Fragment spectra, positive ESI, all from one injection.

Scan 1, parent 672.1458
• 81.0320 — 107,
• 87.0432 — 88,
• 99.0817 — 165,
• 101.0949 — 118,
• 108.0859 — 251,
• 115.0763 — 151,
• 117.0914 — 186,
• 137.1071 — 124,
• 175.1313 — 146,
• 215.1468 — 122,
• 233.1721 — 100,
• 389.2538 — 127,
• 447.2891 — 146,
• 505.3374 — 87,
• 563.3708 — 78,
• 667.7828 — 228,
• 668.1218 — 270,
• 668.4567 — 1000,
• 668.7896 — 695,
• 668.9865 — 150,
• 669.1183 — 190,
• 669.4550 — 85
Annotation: Low-mass fragments fit 137.1071 C8H13N2+, 117.0914 C6H13O2+, 87.0432 C4H7O2+. No confident formula. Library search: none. Retention time: 582 s.

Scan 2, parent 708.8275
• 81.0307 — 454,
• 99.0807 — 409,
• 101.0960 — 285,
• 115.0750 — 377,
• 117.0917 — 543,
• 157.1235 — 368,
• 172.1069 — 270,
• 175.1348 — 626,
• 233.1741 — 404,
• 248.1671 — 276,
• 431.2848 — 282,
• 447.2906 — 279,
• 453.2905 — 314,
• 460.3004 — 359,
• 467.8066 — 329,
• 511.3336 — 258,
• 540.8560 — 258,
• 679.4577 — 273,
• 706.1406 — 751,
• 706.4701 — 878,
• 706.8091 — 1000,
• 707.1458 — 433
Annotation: Low-mass fragments fit 172.1069 C7H14N3O2+, 115.0750 C6H11O2+, 101.0960 C6H13O+, 99.0807 C6H11O+. No confident formula. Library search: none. Retention time: 572 s.

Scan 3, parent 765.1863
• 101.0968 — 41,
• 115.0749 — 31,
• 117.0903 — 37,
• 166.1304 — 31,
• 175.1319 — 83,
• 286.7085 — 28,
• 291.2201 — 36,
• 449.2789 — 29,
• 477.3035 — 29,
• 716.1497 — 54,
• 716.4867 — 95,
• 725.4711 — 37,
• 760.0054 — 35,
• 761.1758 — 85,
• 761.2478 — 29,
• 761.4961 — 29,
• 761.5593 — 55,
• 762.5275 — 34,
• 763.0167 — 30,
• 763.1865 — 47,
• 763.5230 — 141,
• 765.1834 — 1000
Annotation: Best ion formula, uncertain: C32H38NaO20+. A better scan would help confirm this. Retention time: 578 s.

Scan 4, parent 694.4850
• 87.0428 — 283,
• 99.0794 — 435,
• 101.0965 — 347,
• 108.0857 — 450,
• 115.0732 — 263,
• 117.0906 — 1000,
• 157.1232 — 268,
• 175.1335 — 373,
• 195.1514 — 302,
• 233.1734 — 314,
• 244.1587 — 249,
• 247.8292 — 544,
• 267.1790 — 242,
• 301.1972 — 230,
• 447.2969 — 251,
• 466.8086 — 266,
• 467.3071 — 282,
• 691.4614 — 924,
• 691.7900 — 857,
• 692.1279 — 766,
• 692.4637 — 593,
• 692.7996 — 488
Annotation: Low-mass fragments fit 117.0906 C6H13O2+, 101.0965 C6H13O+. No confident formula. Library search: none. Retention time: 576 s.

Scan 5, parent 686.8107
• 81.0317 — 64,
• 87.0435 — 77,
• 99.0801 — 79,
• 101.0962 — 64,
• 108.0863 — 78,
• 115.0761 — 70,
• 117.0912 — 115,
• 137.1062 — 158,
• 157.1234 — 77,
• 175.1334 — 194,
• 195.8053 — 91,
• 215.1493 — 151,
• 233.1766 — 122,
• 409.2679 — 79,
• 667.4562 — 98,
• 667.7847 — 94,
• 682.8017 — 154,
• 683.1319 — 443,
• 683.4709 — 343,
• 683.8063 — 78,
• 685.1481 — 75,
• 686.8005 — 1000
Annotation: Low-mass fragments fit 117.0912 C6H13O2+, 101.0962 C6H13O+, 99.0801 C6H11O+, 87.0435 C4H7O2+. No confident formula. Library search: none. Retention time: 578 s.

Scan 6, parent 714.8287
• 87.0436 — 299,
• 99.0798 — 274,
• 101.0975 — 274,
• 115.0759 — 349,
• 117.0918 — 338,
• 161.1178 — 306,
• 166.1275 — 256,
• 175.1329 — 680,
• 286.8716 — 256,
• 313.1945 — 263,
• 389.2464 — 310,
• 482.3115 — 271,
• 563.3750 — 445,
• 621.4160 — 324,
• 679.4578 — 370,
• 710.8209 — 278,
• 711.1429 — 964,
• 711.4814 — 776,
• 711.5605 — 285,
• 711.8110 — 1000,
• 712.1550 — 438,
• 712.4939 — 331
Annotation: Low-mass fragments fit 115.0759 C6H11O2+, 87.0436 C4H7O2+. No confident formula. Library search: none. Retention time: 580 s.

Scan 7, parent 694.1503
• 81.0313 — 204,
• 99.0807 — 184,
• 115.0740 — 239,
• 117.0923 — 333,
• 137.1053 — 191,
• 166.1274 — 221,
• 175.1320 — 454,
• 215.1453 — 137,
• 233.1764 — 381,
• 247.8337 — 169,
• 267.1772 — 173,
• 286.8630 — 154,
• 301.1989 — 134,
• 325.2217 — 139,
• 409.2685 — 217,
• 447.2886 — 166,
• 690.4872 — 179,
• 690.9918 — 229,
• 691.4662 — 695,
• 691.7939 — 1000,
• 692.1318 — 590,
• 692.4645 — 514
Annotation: Low-mass fragments fit 99.0807 C6H11O+. No confident formula. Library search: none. Retention time: 575 s.

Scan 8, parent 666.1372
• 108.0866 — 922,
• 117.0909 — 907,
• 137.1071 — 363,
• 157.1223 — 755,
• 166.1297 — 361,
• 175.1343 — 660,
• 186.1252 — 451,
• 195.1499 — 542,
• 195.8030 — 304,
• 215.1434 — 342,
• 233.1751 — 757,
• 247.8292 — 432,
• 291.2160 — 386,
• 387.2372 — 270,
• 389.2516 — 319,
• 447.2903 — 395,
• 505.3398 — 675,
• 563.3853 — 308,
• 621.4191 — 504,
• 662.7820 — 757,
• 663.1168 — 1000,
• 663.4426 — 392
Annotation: Low-mass fragments fit 157.1223 C9H17O2+, 137.1071 C8H13N2+, 117.0909 C6H13O2+. No confident formula. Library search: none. Retention time: 572 s.

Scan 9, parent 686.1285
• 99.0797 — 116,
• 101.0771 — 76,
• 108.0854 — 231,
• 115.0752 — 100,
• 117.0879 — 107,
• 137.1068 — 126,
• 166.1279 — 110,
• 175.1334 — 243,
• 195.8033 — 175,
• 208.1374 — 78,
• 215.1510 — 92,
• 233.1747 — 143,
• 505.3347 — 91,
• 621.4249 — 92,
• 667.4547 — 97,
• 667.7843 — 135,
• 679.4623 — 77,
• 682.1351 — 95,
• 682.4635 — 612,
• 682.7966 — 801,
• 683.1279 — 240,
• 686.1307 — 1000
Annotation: Low-mass fragments fit 137.1068 C8H13N2+, 115.0752 C6H11O2+. No confident formula. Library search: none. Retention time: 581 s.

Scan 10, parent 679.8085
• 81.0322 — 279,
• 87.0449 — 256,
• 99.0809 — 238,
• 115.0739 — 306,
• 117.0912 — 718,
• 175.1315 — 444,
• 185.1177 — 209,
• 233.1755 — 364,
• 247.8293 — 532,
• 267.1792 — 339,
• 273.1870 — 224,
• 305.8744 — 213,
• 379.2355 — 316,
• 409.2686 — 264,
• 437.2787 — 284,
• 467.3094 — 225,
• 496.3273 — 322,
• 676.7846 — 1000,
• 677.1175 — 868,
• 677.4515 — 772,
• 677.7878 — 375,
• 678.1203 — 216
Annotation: Low-mass fragments fit 117.0912 C6H13O2+, 99.0809 C6H11O+. No confident formula. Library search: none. Retention time: 581 s.

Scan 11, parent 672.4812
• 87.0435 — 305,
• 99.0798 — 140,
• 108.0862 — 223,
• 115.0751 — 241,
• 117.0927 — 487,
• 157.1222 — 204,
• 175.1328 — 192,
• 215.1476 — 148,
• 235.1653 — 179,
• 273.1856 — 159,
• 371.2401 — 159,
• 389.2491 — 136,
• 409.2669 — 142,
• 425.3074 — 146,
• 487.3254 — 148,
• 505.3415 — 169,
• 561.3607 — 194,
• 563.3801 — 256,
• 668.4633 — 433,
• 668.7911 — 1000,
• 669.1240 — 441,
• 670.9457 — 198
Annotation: Low-mass fragments fit 157.1222 C9H17O2+, 115.0751 C6H11O2+, 87.0435 C4H7O2+. No confident formula. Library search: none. Retention time: 581 s.

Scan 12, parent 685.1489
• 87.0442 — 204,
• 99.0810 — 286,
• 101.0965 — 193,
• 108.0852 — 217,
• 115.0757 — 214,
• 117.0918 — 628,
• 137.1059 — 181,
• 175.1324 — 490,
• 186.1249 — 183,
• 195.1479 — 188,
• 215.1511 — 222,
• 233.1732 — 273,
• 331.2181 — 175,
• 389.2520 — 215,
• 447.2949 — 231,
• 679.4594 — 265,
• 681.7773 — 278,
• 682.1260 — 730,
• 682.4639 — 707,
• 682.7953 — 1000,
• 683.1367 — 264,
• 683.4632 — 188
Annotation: Low-mass fragments fit 115.0757 C6H11O2+, 101.0965 C6H13O+, 99.0810 C6H11O+, 87.0442 C4H7O2+. No confident formula. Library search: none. Retention time: 584 s.

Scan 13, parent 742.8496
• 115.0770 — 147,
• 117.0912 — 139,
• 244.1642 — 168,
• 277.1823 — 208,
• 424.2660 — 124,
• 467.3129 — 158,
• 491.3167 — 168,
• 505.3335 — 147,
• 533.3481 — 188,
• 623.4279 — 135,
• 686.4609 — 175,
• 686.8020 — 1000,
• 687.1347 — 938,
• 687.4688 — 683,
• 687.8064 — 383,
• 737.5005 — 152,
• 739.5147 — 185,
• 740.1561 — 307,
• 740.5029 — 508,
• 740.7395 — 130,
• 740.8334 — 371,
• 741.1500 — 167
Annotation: Low-mass fragments fit 117.0912 C6H13O2+. No confident formula. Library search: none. Retention time: 585 s.

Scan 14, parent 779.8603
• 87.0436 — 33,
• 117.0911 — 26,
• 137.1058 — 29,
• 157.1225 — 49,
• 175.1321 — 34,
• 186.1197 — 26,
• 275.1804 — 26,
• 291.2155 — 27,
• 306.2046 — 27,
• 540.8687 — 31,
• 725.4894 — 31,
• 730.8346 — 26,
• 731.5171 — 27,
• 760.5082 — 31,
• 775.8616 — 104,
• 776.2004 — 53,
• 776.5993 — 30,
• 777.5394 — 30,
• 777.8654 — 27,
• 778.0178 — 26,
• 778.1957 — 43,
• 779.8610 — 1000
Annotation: Low-mass fragments fit 157.1225 C9H17O2+, 117.0911 C6H13O2+, 87.0436 C4H7O2+. No confident formula. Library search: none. Retention time: 576 s.

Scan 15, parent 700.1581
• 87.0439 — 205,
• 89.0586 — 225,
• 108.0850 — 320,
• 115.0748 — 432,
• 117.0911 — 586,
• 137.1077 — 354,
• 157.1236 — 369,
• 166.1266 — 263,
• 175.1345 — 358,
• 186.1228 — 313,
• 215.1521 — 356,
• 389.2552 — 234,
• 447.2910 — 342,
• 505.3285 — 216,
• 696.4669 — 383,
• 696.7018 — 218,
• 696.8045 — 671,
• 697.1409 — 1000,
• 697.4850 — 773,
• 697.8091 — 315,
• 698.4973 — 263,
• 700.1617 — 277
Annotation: Low-mass fragments fit 137.1077 C8H13N2+, 117.0911 C6H13O2+, 87.0439 C4H7O2+. No confident formula. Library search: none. Retention time: 579 s.
